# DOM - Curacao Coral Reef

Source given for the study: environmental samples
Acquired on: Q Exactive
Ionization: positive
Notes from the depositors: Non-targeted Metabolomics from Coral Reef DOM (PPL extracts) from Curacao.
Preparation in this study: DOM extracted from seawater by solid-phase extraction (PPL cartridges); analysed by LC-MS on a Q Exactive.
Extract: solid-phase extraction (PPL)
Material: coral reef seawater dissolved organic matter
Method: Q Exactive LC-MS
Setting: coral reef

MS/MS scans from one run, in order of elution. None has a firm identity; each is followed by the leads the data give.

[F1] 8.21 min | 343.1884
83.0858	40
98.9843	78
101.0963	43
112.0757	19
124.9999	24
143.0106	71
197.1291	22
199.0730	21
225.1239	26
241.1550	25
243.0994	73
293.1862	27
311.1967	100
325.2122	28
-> Neutral losses: C6H10O4 to 197.1291. Low-mass fragments fit 112.0757 C6H10NO+, 101.0963 C6H13O+, 83.0858 C6H11+.

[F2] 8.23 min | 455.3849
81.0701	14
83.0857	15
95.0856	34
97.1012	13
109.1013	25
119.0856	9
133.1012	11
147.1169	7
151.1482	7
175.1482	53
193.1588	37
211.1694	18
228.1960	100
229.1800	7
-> Best ion formula, uncertain: C26H51N2O4+.
Assigned peaks: m/z 81.0701 C6H9+; m/z 83.0857 C6H11+; m/z 95.0856 C7H11+; m/z 97.1012 C7H13+; m/z 109.1013 C8H13+; m/z 119.0856 C9H11+; m/z 133.1012 C10H13+; m/z 147.1169 C11H15+; m/z 151.1482 C11H19+; m/z 175.1482 C13H19+; m/z 193.1588 C13H21O+; m/z 211.1694 C13H23O2+; m/z 228.1960 C13H26NO2+; m/z 229.1800 C13H25O3+

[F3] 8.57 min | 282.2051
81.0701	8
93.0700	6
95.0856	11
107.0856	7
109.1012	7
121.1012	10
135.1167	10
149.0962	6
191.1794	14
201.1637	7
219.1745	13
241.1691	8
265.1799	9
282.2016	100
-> Low-mass fragments fit 149.0962 C10H13O+, 135.1167 C10H15+, 121.1012 C9H13+, 109.1012 C8H13+, 107.0856 C8H11+, 95.0856 C7H11+, 93.0700 C7H9+, 81.0701 C6H9+.

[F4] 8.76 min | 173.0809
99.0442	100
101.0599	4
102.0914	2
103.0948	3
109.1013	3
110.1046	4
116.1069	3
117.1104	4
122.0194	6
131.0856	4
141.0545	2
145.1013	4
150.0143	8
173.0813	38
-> Best ion formula, uncertain: C8H13O4+.
Assigned peaks: m/z 99.0442 C5H7O2+ (loss of C3H6O2); m/z 101.0599 C5H9O2+ (loss of C3H4O2); m/z 173.0813 precursor

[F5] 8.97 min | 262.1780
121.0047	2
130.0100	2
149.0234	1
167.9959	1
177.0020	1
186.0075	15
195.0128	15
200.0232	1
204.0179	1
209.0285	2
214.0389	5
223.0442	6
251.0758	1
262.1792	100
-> Ion formula C14H25NNaO2+; adduct and structure open. Another ion of the same compound would help confirm this.

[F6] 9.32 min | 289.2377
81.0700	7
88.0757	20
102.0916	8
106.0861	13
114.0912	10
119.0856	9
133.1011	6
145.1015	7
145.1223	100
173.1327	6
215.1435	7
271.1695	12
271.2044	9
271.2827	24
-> Best ion formula, uncertain: C16H33O4+.
Assigned peaks: m/z 81.0700 C6H9+; m/z 119.0856 C9H11+; m/z 133.1011 C10H13+; m/z 145.1015 C11H13+; m/z 145.1223 C8H17O2+; m/z 173.1327 C13H17+

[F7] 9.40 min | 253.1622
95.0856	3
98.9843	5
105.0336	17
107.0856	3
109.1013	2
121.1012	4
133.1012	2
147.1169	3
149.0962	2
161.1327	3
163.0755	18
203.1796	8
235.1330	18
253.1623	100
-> Low-mass fragments fit 161.1327 C12H17+, 149.0962 C10H13O+, 147.1169 C11H15+, 133.1012 C10H13+, 121.1012 C9H13+, 109.1013 C8H13+, 107.0856 C8H11+, 95.0856 C7H11+.

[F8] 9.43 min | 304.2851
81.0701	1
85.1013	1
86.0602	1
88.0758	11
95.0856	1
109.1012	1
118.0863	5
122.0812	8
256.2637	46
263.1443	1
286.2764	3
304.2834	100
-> [M+H]+ of C17H37NO3; a weak lead is N,N-bis(2-hydroxyethyl)tridecan-1-amine oxide, CCCCCCCCCCCCC[N+]([O-])(CCO)CCO or something close to it.
Assigned peaks: m/z 88.0758 C4H10NO+; m/z 118.0863 C5H12NO2+; m/z 122.0812 C4H12NO3+; m/z 256.2637 C16H34NO+ (loss of CH4O2); m/z 304.2834 precursor
Possible structures for C17H37NO3 [M+H]+ (probability): N,N-bis(2-hydroxyethyl)tridecan-1-amine oxide, CCCCCCCCCCCCC[N+]([O-])(CCO)CCO (67%); something else (33%)
